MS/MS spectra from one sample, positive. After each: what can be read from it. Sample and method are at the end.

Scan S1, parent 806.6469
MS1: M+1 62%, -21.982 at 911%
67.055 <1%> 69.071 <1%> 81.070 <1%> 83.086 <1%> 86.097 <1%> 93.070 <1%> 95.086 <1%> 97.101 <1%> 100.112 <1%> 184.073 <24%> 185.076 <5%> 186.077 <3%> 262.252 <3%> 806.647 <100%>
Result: By mass alone: 95.086 C7H11+, 93.070 C7H9+, 86.097 C5H12N+, 83.086 C6H11+, 81.070 C6H9+, 69.071 C5H9+, 67.055 C5H7+. Retention time: 19.1 min. CE 30.

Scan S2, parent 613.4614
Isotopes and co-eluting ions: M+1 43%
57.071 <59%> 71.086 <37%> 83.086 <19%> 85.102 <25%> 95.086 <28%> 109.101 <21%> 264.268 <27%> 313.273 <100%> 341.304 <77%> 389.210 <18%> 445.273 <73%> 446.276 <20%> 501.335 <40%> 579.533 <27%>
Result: By mass alone: 109.101 C8H13+, 95.086 C7H11+, 85.102 C6H13+, 83.086 C6H11+, 71.086 C5H11+. Retention time: 19.2 min. CE 30.

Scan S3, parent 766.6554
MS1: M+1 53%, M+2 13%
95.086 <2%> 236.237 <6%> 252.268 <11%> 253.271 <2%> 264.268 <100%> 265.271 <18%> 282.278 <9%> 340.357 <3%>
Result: Composition C46H88NO7+; not identified further. Retention time: 19.3 min. CE 30.

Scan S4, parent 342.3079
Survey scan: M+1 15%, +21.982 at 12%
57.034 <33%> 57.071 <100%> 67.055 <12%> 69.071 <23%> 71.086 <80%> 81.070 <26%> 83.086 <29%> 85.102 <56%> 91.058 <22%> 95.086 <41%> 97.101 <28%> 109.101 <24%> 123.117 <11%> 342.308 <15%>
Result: By mass alone: 109.101 C8H13+, 97.101 C7H13+, 95.086 C7H11+, 85.102 C6H13+, 83.086 C6H11+, 81.070 C6H9+, 71.086 C5H11+, 69.071 C5H9+, 67.055 C5H7+. Retention time: 19.2 min. CE 30.

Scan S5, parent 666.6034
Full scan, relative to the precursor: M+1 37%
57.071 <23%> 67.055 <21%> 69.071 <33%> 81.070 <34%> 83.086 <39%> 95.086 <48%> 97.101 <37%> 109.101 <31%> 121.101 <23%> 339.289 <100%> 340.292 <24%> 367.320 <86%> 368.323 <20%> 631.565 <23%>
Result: Composition C41H80NO5+; not identified further. Likely class: Glycerolipids. Estimated probability 1.00. Retention time: 19.3 min. CE 30.
Fragment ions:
- 631.565 = C41H75O4+
- 121.101 = C9H13+
- 109.101 = C8H13+
- 97.101 = C7H13+
- 95.086 = C7H11+
- 83.086 = C6H11+
- 81.070 = C6H9+
- 69.071 = C5H9+
- 67.055 = C5H7+
- 57.071 = C4H9+

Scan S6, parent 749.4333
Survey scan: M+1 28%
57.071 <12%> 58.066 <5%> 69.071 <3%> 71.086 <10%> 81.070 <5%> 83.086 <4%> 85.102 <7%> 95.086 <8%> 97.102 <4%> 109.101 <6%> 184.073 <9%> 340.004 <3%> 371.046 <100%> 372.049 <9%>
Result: By mass alone: 109.101 C8H13+, 95.086 C7H11+, 85.102 C6H13+, 81.070 C6H9+, 71.086 C5H11+. Retention time: 19.3 min. CE 30.

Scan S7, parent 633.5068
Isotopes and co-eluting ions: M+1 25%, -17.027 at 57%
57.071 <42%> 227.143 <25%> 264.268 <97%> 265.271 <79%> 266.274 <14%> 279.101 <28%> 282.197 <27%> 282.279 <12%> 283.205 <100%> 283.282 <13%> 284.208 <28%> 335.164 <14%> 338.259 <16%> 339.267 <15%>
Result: No annotation. Retention time: 19.2 min. CE 30.

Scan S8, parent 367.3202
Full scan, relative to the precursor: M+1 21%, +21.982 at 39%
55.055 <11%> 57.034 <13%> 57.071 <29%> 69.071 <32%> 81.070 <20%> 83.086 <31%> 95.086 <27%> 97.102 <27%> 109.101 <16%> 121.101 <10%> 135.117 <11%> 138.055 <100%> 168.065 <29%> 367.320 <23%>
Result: Composition C23H43O3+; not identified further. Likely class: Glycerolipids. Estimated probability 1.00. Retention time: 19.3 min. CE 30.
Fragment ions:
- 367.320 = C23H43O3+ (precursor)
- 135.117 = C10H15+
- 121.101 = C9H13+
- 109.101 = C8H13+
- 97.102 = C7H13+
- 95.086 = C7H11+
- 83.086 = C6H11+
- 81.070 = C6H9+
- 69.071 = C5H9+
- 57.071 = C4H9+
- 57.034 = C3H5O+
- 55.055 = C4H7+

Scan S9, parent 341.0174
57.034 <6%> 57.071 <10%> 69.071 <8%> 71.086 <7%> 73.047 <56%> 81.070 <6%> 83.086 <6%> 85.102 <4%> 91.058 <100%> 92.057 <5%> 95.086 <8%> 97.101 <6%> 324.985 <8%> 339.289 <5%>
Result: Likely metal adduct ion. Estimated probability 0.82. The spectrum may be mixed. Retention time: 19.3 min. CE 30.

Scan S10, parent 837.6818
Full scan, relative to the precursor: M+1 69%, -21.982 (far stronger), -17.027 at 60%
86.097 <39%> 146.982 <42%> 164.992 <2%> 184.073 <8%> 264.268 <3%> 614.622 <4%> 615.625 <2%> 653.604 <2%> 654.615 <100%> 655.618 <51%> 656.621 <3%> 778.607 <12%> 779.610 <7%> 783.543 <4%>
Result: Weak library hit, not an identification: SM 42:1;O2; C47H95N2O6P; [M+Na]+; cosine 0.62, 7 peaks. By mass alone: 86.097 C5H12N+. Retention time: 19.4 min. CE 30.

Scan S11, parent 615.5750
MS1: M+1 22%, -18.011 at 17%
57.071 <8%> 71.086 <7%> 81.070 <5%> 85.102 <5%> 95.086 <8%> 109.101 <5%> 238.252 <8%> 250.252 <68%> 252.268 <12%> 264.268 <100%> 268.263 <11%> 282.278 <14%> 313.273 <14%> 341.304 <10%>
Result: By mass alone: 95.086 C7H11+, 71.086 C5H11+. Retention time: 19.3 min. CE 30.

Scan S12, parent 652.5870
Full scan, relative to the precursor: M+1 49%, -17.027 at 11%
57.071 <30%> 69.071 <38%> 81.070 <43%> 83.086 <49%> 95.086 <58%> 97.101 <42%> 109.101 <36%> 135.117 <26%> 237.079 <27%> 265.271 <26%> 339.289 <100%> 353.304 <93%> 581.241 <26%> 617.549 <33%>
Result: Composition C40H78NO5+; not identified further. Likely class: Glycerolipids. Estimated probability 1.00. Retention time: 19.2 min. CE 30.
Fragment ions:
- 617.549 = C40H73O4+
- 135.117 = C10H15+
- 109.101 = C8H13+
- 97.101 = C7H13+
- 95.086 = C7H11+
- 83.086 = C6H11+
- 81.070 = C6H9+
- 69.071 = C5H9+
- 57.071 = C4H9+

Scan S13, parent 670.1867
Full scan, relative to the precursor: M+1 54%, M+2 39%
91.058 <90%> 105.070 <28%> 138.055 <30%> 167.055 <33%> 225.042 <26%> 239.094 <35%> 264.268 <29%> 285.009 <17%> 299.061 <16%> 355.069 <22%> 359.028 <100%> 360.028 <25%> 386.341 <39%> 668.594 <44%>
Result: By mass alone: 105.070 C8H9+. Retention time: 19.2 min. CE 30.

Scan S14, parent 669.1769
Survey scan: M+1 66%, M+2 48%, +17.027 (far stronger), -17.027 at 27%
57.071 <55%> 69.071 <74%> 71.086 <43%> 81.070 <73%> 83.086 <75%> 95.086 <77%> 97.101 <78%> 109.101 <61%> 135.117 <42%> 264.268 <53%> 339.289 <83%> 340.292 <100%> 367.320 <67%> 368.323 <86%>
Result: By mass alone: 135.117 C10H15+, 109.101 C8H13+, 97.101 C7H13+, 95.086 C7H11+, 83.086 C6H11+, 81.070 C6H9+, 71.086 C5H11+, 69.071 C5H9+. Retention time: 19.3 min. CE 30.

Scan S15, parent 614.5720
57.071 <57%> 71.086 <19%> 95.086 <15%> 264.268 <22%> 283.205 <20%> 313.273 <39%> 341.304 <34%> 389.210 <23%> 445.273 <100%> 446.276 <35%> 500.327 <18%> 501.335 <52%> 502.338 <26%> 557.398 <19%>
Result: Ion formula probably C37H76NO5+. Much of the strong signal is not assigned to this ion. The spectrum may be mixed. Retention time: 19.2 min. CE 30.

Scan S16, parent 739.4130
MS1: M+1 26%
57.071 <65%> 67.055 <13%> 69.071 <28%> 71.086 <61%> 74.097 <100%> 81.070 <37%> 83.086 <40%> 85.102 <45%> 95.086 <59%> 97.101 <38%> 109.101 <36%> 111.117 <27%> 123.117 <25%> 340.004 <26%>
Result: By mass alone: 111.117 C8H15+, 109.101 C8H13+, 97.101 C7H13+, 95.086 C7H11+, 85.102 C6H13+, 83.086 C6H11+, 81.070 C6H9+, 74.097 C4H12N+, 71.086 C5H11+, 69.071 C5H9+, 67.055 C5H7+. Retention time: 19.4 min. CE 30.

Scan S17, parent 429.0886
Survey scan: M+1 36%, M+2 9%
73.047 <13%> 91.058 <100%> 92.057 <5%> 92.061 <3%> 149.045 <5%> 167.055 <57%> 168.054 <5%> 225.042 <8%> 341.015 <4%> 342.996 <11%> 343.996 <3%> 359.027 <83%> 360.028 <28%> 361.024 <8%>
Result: Likely siloxane background ion. Estimated probability 0.95. Retention time: 19.3 min. CE 30.

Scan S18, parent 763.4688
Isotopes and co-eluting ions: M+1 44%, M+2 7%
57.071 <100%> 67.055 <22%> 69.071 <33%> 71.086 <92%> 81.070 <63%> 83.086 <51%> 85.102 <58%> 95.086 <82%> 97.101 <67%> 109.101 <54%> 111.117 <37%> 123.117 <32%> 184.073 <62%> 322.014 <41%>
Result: By mass alone: 111.117 C8H15+, 109.101 C8H13+, 97.101 C7H13+, 95.086 C7H11+, 85.102 C6H13+, 83.086 C6H11+, 81.070 C6H9+, 71.086 C5H11+, 69.071 C5H9+, 67.055 C5H7+. Retention time: 19.3 min. CE 30.

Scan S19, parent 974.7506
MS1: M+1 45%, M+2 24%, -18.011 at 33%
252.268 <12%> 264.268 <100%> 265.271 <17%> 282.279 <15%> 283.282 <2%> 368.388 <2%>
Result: Composition C54H104NO13+; not identified further. Retention time: 19.4 min. CE 30.

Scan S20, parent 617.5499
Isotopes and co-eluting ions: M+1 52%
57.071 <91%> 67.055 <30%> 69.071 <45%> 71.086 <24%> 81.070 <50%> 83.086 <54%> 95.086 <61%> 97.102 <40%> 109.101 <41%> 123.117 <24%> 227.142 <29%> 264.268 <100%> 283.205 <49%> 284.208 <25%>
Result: By mass alone: 109.101 C8H13+, 97.102 C7H13+, 95.086 C7H11+, 83.086 C6H11+, 81.070 C6H9+, 71.086 C5H11+, 69.071 C5H9+, 67.055 C5H7+. Retention time: 19.2 min. CE 30.

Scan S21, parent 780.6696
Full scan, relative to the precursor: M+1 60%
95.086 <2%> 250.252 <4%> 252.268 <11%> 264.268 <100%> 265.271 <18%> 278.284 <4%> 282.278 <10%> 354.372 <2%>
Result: Composition C47H90NO7+; not identified further. Retention time: 19.3 min. CE 30.

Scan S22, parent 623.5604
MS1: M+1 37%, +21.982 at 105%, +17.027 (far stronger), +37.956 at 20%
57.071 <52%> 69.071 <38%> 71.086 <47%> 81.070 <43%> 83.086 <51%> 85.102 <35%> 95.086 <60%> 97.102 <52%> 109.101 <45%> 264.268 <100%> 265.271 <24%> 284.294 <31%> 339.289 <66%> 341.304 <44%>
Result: Composition C39H75O5+; not identified further. Likely class: Glycerolipids. Estimated probability 1.00. Retention time: 19.3 min. CE 30.
Fragment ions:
- 341.304 = C21H41O3+
- 109.101 = C8H13+
- 97.102 = C7H13+
- 95.086 = C7H11+
- 85.102 = C6H13+
- 83.086 = C6H11+
- 81.070 = C6H9+
- 71.086 = C5H11+
- 69.071 = C5H9+
- 57.071 = C4H9+

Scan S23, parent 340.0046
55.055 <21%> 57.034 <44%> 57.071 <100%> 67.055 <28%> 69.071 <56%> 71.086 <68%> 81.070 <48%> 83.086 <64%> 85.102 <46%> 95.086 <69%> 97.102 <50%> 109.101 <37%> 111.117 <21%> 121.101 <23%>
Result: By mass alone: 121.101 C9H13+, 111.117 C8H15+, 109.101 C8H13+, 97.102 C7H13+, 95.086 C7H11+, 85.102 C6H13+, 83.086 C6H11+, 81.070 C6H9+, 71.086 C5H11+, 69.071 C5H9+, 67.055 C5H7+. The spectrum may be mixed. Retention time: 19.2 min. CE 30.

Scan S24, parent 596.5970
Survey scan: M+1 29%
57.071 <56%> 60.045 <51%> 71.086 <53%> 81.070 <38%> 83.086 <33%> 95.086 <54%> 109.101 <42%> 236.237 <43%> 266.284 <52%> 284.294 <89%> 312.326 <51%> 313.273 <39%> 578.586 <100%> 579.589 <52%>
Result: Probably Cer 38:0;O2, C38H77NO3, as [M+H]+. Estimated probability 0.74. Retention time: 19.2 min. CE 30.
Fragment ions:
- 578.586 = C38H76NO2+
- 312.326 = C20H42NO+
- 109.101 = C8H13+
- 95.086 = C7H11+
- 83.086 = C6H11+
- 81.070 = C6H9+
- 71.086 = C5H11+
- 60.045 = C2H6NO+
- 57.071 = C4H9+

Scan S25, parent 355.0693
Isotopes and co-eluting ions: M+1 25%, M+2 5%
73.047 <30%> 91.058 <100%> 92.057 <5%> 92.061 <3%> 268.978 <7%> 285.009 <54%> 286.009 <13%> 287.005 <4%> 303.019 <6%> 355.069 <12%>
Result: Likely siloxane background ion. Estimated probability 0.95. Retention time: 19.3 min. CE 30.

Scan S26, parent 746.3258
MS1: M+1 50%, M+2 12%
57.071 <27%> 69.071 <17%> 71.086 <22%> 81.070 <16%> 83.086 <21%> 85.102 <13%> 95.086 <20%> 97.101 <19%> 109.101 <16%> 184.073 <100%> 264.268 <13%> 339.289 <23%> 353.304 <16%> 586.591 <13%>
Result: Candidate ion formulas, none certain: C38H49N3NaO11+ 0.12. By mass alone: 109.101 C8H13+, 97.101 C7H13+, 95.086 C7H11+, 85.102 C6H13+, 83.086 C6H11+, 81.070 C6H9+, 71.086 C5H11+, 69.071 C5H9+. Retention time: 19.2 min. CE 30.

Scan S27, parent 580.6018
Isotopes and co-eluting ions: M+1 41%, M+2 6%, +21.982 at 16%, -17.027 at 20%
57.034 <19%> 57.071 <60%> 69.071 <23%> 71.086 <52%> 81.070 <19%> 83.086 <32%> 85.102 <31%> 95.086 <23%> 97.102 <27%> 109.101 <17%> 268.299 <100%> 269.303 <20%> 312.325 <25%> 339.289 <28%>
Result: Likely formula C38H77NO2 ([M+H]+, ion C38H78NO2+). Estimated probability 0.89. Retention time: 19.4 min. CE 30.
Fragment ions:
- 109.101 = C8H13+
- 97.102 = C7H13+
- 95.086 = C7H11+
- 85.102 = C6H13+
- 83.086 = C6H11+
- 81.070 = C6H9+
- 71.086 = C5H11+
- 69.071 = C5H9+
- 57.071 = C4H9+
- 57.034 = C3H5O+
Chance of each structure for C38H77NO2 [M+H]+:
- 0.28 N-[(2S,3R)-3-hydroxyoctadecan-2-yl]icosanamide, CCCCCCCCCCCCCCCCCCCC(=O)NC(C)C(O)CCCCCCCCCCCCCCC
- 0.07 N-(1-hydroxyoctadecan-2-yl)icosanamide, CCCCCCCCCCCCCCCCCCCC(=O)NC(CO)CCCCCCCCCCCCCCCC
- 0.65 not listed

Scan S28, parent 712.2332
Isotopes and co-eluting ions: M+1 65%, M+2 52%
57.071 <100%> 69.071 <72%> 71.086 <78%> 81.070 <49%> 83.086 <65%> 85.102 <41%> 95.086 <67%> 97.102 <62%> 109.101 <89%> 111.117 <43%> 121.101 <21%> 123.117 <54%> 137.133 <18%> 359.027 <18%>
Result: By mass alone: 137.133 C10H17+, 121.101 C9H13+, 111.117 C8H15+, 109.101 C8H13+, 97.102 C7H13+, 95.086 C7H11+, 85.102 C6H13+, 83.086 C6H11+, 81.070 C6H9+, 71.086 C5H11+, 69.071 C5H9+. Retention time: 19.3 min. CE 30.

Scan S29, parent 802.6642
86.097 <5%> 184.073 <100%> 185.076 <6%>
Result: Probably PC O-38:1, C46H92NO7P, as [M+H]+. Estimated probability 0.89. The spectrum may be mixed. Retention time: 19.3 min. CE 30.
Fragment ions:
- 184.073 = C5H15NO4P+
- 86.097 = C5H12N+

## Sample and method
Sample origin: Cricetulus griseus
MS platform: Thermo Q Exactive Orbitrap
Extract: acidified chloroform/methanol (1:2)
Material: Golgi membrane from CHO cells
Sample metadata: Golgi membrane sample; chromatography: Reversed phase; ACQUITY BEH C8 column (2.1 × 100 mm, 1.7 µm)
Dataset: Analysis of short chain phosphatidylcholine (PC) on the Golgi membrane
